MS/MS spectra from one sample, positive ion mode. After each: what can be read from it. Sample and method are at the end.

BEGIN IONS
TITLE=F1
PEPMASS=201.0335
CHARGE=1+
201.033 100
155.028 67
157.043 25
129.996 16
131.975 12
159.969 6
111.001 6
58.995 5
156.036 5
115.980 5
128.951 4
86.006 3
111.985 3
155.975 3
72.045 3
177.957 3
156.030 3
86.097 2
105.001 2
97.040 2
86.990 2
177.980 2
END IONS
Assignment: Likely inorganic or metal-containing ion. This scan alone may not settle the call. Elutes at 0.9 min.

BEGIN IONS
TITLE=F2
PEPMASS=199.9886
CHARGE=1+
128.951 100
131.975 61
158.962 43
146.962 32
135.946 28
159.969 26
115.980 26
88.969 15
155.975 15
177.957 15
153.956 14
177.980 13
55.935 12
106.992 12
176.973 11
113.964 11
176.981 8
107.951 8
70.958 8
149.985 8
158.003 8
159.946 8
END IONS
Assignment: Likely inorganic or metal-containing ion. Elutes at 0.8 min.

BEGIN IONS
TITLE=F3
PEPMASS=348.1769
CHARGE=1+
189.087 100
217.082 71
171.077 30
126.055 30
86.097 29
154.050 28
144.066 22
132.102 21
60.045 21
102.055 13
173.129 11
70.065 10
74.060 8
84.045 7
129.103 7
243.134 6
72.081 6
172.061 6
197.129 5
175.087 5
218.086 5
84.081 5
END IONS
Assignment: [M+H]+ of C14H25N3O7; a weak lead is Ser-Glu-Ile, CCC(C)C(NC(=O)C(CCC(=O)O)NC(=O)C(N)CO)C(=O)O or something close to it. Likely class: Carboxylic acids and derivatives. Elutes at 1.0 min.
Candidates for C14H25N3O7 [M+H]+, with the chance of each: Ser-Glu-Leu, CC(C)CC(NC(=O)C(CCC(=O)O)NC(=O)C(N)CO)C(=O)O: 0.24; Ser-Glu-Ile, CCC(C)C(NC(=O)C(CCC(=O)O)NC(=O)C(N)CO)C(=O)O: 0.07; other: 0.69
Peak assignments: 60.045 C2H6NO+; 70.065 C4H8N+; 72.081 C4H10N+; 74.060 C3H8NO+; 84.045 C4H6NO+; 84.081 C5H10N+; 86.097 C5H12N+; 102.055 C4H8NO2+; 126.055 C6H8NO2+; 129.103 C6H13N2O+; 132.102 C6H14NO2+; 144.066 C6H10NO3+; 154.050 C7H8NO3+; 171.077 C7H11N2O3+; 172.061 C7H10NO4+; 173.129 C8H17N2O2+; 175.087 C10H11N2O+; 189.087 C7H13N2O4+; 197.129 C10H17N2O2+; 217.082 C8H13N2O5+; 243.134 C11H19N2O4+

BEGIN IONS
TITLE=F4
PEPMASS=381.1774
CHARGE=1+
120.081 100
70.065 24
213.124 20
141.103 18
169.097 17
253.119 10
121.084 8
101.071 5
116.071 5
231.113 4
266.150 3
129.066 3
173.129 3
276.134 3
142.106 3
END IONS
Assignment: Tentative composition C17H25N4O6+. Elutes at 1.0 min.
Candidates for C17H24N4O6 [M+H]+, with the chance of each: Phe-Gln-Ser, NC(=O)CCC(NC(=O)C(N)Cc1ccccc1)C(=O)NC(CO)C(=O)O: 0.07; Gln-Phe-Ser, NC(=O)CCC(N)C(=O)NC(Cc1ccccc1)C(=O)NC(CO)C(=O)O: 0.05; other: 0.88
Peak assignments: 70.065 C4H8N+; 101.071 C4H9N2O+; 116.071 C5H10NO2+; 120.081 C8H10N+; 141.103 C7H13N2O+; 169.097 C8H13N2O2+; 213.124 C10H17N2O3+; 253.119 C12H17N2O4+

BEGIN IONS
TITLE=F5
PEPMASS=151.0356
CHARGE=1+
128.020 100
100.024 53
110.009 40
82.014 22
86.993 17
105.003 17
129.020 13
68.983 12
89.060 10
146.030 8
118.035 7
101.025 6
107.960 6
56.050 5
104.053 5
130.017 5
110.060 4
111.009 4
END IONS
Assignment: Probably not a sample metabolite as such: magnesium adduct ion, MgC5H7N2O2+. Elutes at 0.8 min.

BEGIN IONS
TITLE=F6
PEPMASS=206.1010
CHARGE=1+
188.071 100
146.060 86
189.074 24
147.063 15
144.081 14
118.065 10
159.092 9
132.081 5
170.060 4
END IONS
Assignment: [M+H]+ of C11H12N2O2, probably Tryptophan, NC(Cc1c[nH]c2ccccc12)C(=O)O. Likely class: Indoles and derivatives. The selected precursor is its M+1 isotope peak. Elutes at 1.1 min.

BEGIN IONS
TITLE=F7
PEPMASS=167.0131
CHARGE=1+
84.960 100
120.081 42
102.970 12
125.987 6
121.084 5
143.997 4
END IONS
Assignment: Probably not a sample metabolite as such: calcium adduct ion, CaC5H7N2O2+. Elutes at 0.9 min.

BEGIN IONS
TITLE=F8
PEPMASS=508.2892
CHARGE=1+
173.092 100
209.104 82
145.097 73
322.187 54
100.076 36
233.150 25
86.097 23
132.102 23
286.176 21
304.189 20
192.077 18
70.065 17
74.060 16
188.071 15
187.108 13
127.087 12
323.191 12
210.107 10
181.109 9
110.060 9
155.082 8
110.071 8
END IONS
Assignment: C23H38N7O6+; most likely C23H37N7O6 as [M+H]+. No structure assigned. Likely class: Polypeptides. This scan alone may not settle the call. Elutes at 1.1 min.
Peak assignments: 70.065 C4H8N+; 74.060 C3H8NO+; 86.097 C5H12N+; 100.076 C5H10NO+; 110.060 C6H8NO+; 110.071 C5H8N3+; 127.087 C6H11N2O+; 132.102 C6H14NO2+; 145.097 C6H13N2O2+; 155.082 C7H11N2O2+; 173.092 C7H13N2O3+; 181.109 C8H13N4O+; 187.108 C8H15N2O3+; 188.071 C11H10NO2+; 192.077 C9H10N3O2+; 209.104 C9H13N4O2+; 233.150 C10H21N2O4+; 286.176 C13H24N3O4+; 304.189 C14H22N7O+; 322.187 C15H24N5O3+

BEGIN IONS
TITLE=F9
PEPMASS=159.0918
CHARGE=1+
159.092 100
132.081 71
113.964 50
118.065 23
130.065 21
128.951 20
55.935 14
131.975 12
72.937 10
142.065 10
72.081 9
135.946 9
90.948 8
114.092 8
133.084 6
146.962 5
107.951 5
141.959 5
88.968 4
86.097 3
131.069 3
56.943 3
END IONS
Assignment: Composition C10H11N2+; not identified further. Elutes at 1.1 min.

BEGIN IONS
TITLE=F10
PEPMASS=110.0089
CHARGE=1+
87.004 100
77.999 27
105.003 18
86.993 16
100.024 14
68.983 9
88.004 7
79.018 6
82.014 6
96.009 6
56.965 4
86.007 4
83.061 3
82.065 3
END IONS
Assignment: Probably not a sample metabolite as such: magnesium adduct ion, MgC3H4NO2+. Elutes at 0.8 min.

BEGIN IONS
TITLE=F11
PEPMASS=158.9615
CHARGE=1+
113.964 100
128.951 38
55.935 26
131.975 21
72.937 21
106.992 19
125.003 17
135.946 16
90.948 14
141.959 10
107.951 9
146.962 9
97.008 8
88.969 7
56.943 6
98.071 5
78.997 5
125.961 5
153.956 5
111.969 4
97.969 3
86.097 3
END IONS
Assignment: Likely inorganic or metal-containing ion. Elutes at 0.9 min.

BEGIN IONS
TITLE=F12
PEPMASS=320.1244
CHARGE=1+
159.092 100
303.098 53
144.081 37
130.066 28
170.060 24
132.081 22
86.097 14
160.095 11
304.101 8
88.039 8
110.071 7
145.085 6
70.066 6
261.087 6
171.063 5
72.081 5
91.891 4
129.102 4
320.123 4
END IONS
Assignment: [M+H]+ of C15H17N3O5; probably Tryptophyl-Aspartate, NC(Cc1c[nH]c2ccccc12)C(=O)NC(CC(=O)O)C(=O)O or a near isomer. Likely class: Carboxylic acids and derivatives. Elutes at 0.9 min.
Candidates for C15H17N3O5 [M+H]+, with the chance of each: Tryptophyl-Aspartate, NC(Cc1c[nH]c2ccccc12)C(=O)NC(CC(=O)O)C(=O)O: 0.70; other: 0.30
Peak assignments: 70.066 C4H8N+; 72.081 C4H10N+; 86.097 C5H12N+; 88.039 C3H6NO2+; 110.071 C5H8N3+; 130.066 C9H8N+; 132.081 C9H10N+; 144.081 C10H10N+; 159.092 C10H11N2+; 170.060 C11H8NO+; 261.087 C13H13N2O4+ (loss of C2H5NO); 303.098 C15H15N2O5+ (loss of NH3); 320.123 C15H18N3O5+ (precursor)

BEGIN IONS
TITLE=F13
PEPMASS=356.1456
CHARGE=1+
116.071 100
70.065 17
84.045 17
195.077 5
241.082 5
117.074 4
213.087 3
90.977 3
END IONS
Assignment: C15H22N3O7+; most likely C15H21N3O7 as [M+H]+. No structure assigned. Elutes at 0.9 min.
Candidates, with the chance of each: Glu-Glu-Pro, NC(CCC(=O)O)C(=O)NC(CCC(=O)O)C(=O)N1CCCC1C(=O)O as [M+H-H2O]+: 0.18; O=C(O)CCC(NC(=O)C1CCC(=O)N1)C(=O)N1CCCC1C(=O)O as [M+H]+ (in silico): 0.13; other: 0.69
Peak assignments: 70.065 C4H8N+; 84.045 C4H6NO+; 116.071 C5H10NO2+; 195.077 C9H11N2O3+; 241.082 C10H13N2O5+

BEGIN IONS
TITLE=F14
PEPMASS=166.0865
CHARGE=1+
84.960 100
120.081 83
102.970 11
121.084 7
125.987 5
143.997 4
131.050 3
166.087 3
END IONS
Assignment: Composition C9H12NO2+; not identified further. May be an in-source fragment. Much of the strong signal is not assigned to this ion. Elutes at 0.9 min.

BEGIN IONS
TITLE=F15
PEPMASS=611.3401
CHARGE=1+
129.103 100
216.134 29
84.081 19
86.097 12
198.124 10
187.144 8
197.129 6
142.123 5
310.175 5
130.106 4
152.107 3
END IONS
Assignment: [M+H]+ of C28H46N6O9; a weak lead is CC(C)CC(N)C(=O)NC(CCCCN)C(=O)NC(C(=O)NC(Cc1ccc(O)cc1)C(=O)NC(CO)C(=O)O)C(C)O or something close to it. Elutes at 0.8 min.
Peak assignments: 84.081 C5H10N+; 86.097 C5H12N+; 129.103 C6H13N2O+; 142.123 C8H16NO+; 187.144 C9H19N2O2+; 197.129 C10H17N2O2+; 198.124 C9H16N3O2+; 216.134 C9H18N3O3+

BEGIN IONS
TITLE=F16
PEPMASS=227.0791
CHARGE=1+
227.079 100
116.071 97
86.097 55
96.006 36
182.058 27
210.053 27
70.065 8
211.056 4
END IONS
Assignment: Tentatively Tryptophan, NC(Cc1c[nH]c2ccccc12)C(=O)O (C11H12N2O2, [M+Na]+). Elutes at 1.1 min.
Candidates for C11H12N2O2 [M+Na]+, with the chance of each: Tryptophan, NC(Cc1c[nH]c2ccccc12)C(=O)O: 0.57; other: 0.43
Peak assignments: 70.065 C4H8N+; 96.006 C2H3NNaO2+; 116.071 C5H10NO2+; 182.058 C10H9NNaO+ (loss of CH3NO); 210.053 C11H9NNaO2+ (loss of NH3); 227.079 C11H12N2NaO2+ (precursor)

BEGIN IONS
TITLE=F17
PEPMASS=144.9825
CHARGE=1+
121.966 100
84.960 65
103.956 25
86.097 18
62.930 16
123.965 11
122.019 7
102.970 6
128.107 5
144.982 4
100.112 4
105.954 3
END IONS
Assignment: Likely inorganic or metal-containing ion. Elutes at 0.9 min.

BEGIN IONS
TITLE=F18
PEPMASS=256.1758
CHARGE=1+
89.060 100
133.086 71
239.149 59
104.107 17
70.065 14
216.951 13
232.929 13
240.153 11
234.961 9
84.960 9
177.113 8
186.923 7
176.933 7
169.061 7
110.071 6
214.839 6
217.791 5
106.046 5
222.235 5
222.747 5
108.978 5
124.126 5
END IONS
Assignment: Tentatively pentaethylene glycol, OCCOCCOCCOCCOCCO (C10H22O6, [M+NH4]+). This ion alone may not settle the call. Elutes at 1.0 min.
Peak assignments: 89.060 C4H9O2+; 133.086 C6H13O3+; 177.113 C8H17O4+ (loss of C2H9NO2); 239.149 C10H23O6+ (loss of NH3)

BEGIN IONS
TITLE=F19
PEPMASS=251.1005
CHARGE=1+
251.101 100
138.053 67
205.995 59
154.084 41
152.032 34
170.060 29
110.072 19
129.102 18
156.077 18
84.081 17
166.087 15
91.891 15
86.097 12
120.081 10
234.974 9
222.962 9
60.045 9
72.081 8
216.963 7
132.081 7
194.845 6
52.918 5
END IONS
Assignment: C10H16N2NaO4+; most likely C10H16N2O4 as [M+Na]+. No structure assigned. Likely class: Carboxylic acids and derivatives. This scan alone may not settle the call. Elutes at 1.0 min.
Peak assignments: 60.045 C2H6NO+; 72.081 C4H10N+; 84.081 C5H10N+; 86.097 C5H12N+; 120.081 C8H10N+; 129.102 C6H13N2O+; 132.081 C9H10N+; 138.053 C5H9NNaO2+; 152.032 C5H7NNaO3+ (loss of C5H9NO); 154.084 C6H13NNaO2+ (loss of C4H3NO2); 166.087 C9H12NO2+ (loss of CH4NNaO2); 251.101 C10H16N2NaO4+ (precursor)

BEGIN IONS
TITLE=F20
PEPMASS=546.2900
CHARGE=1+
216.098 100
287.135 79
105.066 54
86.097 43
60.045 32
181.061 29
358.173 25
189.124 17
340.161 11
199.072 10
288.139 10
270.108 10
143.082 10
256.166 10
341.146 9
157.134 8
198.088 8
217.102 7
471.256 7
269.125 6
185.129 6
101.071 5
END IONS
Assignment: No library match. No confident formula. Small ions: 157.134 C8H17N2O+, 143.082 C6H11N2O2+, 105.066 C3H9N2O2+, 101.071 C4H9N2O+, 86.097 C5H12N+, 60.045 C2H6NO+. Commonly read as 86.097 (leucine or isoleucine immonium), though other structures fit. Elutes at 0.9 min.

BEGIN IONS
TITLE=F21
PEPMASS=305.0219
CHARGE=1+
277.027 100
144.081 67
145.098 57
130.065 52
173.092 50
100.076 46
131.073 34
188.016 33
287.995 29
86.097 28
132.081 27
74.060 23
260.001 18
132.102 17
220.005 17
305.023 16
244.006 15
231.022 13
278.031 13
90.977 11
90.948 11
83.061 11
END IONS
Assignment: Probably not a sample metabolite as such: iron adduct ion, FeC12H13N2O4+. Elutes at 1.1 min.

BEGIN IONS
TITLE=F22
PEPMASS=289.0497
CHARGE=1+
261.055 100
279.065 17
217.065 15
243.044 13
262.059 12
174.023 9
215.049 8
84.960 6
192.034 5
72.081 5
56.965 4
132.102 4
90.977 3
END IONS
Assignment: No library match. Formula candidates: C10H13N2O6S+ (score 0.23, explains 53%). Losses from the precursor: CO to 261.055, CH2O2 to 243.044. Elutes at 1.1 min.

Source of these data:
Organism or sample type: Homo sapiens
Mass spectrometer: Q Exactive
Study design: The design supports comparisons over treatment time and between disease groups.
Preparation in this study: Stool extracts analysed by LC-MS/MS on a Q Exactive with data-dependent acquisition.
Time: week 2
Material: feces
Clinical group: inflammatory bowel disease
Project: Untargeted Metabolomics Samples UCSD
